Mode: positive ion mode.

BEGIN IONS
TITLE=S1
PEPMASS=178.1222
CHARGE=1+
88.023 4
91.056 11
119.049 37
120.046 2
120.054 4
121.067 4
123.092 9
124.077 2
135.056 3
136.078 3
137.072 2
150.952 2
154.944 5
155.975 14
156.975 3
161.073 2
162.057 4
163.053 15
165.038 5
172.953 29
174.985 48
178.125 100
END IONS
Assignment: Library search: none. Formula: undetermined. Precursor loses C3H9N to 119.049. Fragments with one fitting formula: 123.092 C7H11N2+. RT = 53 s

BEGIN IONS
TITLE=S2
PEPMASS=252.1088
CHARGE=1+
78.006 3
81.071 4
84.961 21
86.105 3
87.045 8 C4H7O2+ (loss of C6H7N5O)
89.061 16 C4H9O2+ (loss of C6H5N5O)
95.087 4 C7H11+ (loss of C3H3N5O3)
99.988 4
103.041 29 C4H7O3+ (loss of C6H7N5)
109.095 4
109.102 7
117.999 4
121.088 4
131.072 4 C6H11O3+ (loss of C4H3N5)
133.087 8
141.056 6 C7H9O3+ (loss of C3H5N5)
149.073 18
166.099 7 C8H12N3O+ (loss of C2H2N2O2)
175.052 23
185.013 4
192.077 100 C9H10N3O2+ (loss of CH4N2O)
197.120 18
200.922 17
202.919 4
208.987 8
209.103 40 C9H13N4O2+ (loss of HNCO)
210.089 8 C9H12N3O3+ (loss of CH2N2)
211.989 4
218.931 11
225.007 8
228.918 31
230.000 4
235.082 51 C10H11N4O3+ (loss of NH3)
246.926 8
248.922 5
252.111 6 precursor
END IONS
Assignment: C10H14N5O3+; most likely C10H13N5O3 as [M+H]+. No structure assigned. A better scan would help confirm this. Estimated probability 0.82. RT = 53 s

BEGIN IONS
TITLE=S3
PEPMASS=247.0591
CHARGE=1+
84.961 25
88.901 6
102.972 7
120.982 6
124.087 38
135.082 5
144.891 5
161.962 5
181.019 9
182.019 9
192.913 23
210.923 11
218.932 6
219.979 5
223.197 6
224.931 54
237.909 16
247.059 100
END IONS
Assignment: Composition C9H12KN4O2+; not identified further. This ion alone may not settle the call. RT = 54 s

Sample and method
Sample origin: Homo sapiens
Instrument: Q Exactive
Study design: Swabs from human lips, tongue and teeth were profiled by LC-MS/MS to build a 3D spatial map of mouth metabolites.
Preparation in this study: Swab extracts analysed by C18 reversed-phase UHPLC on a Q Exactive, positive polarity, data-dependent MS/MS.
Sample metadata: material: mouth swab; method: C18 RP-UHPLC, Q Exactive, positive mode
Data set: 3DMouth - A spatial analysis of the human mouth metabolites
